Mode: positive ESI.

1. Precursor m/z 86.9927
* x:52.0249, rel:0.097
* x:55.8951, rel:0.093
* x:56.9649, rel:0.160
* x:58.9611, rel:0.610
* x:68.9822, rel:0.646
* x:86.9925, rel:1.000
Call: Likely inorganic or metal-containing ion.

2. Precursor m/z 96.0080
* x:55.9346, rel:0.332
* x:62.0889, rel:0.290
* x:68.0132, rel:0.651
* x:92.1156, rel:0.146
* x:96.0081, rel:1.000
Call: Tentative composition C4H2NO2+.

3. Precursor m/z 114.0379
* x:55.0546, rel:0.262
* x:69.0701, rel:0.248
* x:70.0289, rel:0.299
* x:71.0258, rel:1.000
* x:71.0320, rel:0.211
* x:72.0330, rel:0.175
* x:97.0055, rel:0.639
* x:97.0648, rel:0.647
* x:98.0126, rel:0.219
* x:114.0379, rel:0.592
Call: Precursor loses HNCO to 71.0320. Fragments with one fitting formula: 55.0546 C4H7+. No confident formula. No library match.

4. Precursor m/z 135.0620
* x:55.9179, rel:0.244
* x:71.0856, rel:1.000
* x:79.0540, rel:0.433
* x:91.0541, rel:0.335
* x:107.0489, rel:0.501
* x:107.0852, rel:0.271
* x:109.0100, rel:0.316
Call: No confident formula. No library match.

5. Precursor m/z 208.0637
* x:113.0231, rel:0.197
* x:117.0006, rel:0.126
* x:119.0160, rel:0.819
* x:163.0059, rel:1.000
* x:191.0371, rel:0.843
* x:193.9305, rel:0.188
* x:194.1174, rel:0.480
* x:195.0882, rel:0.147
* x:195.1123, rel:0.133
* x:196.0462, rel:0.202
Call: Tentative composition C7H14NO4S+.
Peak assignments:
  m/z 191.0371 C7H11O4S+ loss of NH3
  m/z 163.0059 C5H7O4S+ loss of C2H7N
  m/z 119.0160 C4H7O2S+ loss of C3H7NO2
  m/z 117.0006 C4H5O2S+ loss of C3H9NO2
  m/z 113.0231 C5H5O3+ loss of C2H9NOS

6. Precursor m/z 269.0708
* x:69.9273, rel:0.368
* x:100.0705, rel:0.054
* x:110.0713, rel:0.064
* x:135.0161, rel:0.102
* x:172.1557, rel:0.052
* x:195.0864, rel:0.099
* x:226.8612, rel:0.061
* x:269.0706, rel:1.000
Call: Fragments with one fitting formula: 110.0713 C5H8N3+. Commonly read as 110.0713 (histidine immonium), though other structures fit. No confident formula. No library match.

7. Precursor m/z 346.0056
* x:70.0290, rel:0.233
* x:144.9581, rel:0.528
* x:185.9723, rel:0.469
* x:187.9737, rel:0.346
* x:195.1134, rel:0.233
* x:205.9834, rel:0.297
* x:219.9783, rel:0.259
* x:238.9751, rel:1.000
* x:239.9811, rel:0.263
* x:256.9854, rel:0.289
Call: Likely inorganic or metal-containing ion.

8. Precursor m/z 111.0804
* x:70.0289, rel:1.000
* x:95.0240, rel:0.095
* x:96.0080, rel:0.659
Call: Tentative composition C7H11O+. Some main peaks are unassigned, so the spectrum may be mixed.

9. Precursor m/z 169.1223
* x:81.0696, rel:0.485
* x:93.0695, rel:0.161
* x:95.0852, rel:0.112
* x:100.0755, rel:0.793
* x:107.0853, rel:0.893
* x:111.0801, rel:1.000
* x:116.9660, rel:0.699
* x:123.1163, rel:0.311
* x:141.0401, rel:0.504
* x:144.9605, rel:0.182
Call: Likely formula C10H16O2 ([M+H]+, ion C10H17O2+).
Peak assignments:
  m/z 123.1163 C9H15+ loss of CH2O2
  m/z 111.0801 C7H11O+ loss of C3H6O
  m/z 107.0853 C8H11+ loss of C2H6O2
  m/z 95.0852 C7H11+ loss of C3H6O2
  m/z 93.0695 C7H9+ loss of C3H8O2
  m/z 81.0696 C6H9+ loss of C4H8O2

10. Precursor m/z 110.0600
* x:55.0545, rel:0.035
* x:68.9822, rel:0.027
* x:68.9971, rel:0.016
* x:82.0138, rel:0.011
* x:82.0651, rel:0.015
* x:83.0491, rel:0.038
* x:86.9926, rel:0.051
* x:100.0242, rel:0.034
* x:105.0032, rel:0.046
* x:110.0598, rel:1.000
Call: Composition C6H8NO+; not identified further.

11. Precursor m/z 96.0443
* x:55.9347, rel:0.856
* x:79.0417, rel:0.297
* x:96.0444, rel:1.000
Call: Likely formula C5H5NO ([M+H]+, ion C5H6NO+).

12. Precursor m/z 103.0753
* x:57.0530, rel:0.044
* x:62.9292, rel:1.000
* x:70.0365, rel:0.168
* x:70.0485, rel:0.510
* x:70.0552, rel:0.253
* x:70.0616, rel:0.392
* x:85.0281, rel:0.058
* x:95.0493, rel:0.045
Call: Tentative composition C5H11O2+. Some main peaks are unassigned, so the spectrum may be mixed.

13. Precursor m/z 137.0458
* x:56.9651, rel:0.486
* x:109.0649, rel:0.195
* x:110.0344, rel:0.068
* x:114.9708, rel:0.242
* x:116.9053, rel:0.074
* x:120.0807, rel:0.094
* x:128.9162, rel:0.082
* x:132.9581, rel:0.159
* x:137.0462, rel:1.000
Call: Tentative composition C5H5N4O+. The call may need more than this one scan.

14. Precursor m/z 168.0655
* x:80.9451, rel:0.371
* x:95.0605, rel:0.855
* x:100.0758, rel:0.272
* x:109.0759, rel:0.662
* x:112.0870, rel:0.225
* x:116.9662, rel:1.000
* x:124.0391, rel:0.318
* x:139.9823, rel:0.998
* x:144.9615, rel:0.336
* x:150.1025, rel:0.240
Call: Tentative composition C8H10NO3+. Some main peaks are unassigned, so the spectrum may be mixed.

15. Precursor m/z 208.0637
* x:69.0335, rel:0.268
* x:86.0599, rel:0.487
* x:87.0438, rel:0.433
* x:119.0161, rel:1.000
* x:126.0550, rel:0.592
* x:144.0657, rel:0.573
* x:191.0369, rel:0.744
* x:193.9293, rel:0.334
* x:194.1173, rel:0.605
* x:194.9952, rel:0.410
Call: Likely formula C7H13NO4S ([M+H]+, ion C7H14NO4S+). Likely class: Carboxylic acids and derivatives.
Peak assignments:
  m/z 191.0369 C7H11O4S+ loss of NH3
  m/z 144.0657 C6H10NO3+ loss of CH4OS
  m/z 126.0550 C6H8NO2+ loss of CH6O2S
  m/z 119.0161 C4H7O2S+ loss of C3H7NO2
  m/z 87.0438 C4H7O2+
  m/z 86.0599 C4H8NO+
  m/z 69.0335 C4H5O+
Structure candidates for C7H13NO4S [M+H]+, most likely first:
  0.15 Isobuteine, CC(CSCC(N)C(=O)O)C(=O)O
  0.04 3-(2-amino-2-carboxyethyl)sulfanylbutanoic acid, CC(CC(=O)O)SCC(N)C(=O)O
  0.03 4-[(2R)-2-amino-2-carboxyethyl]sulfanylbutanoic acid, NC(CSCCCC(=O)O)C(=O)O (in silico)
  0.78 not listed
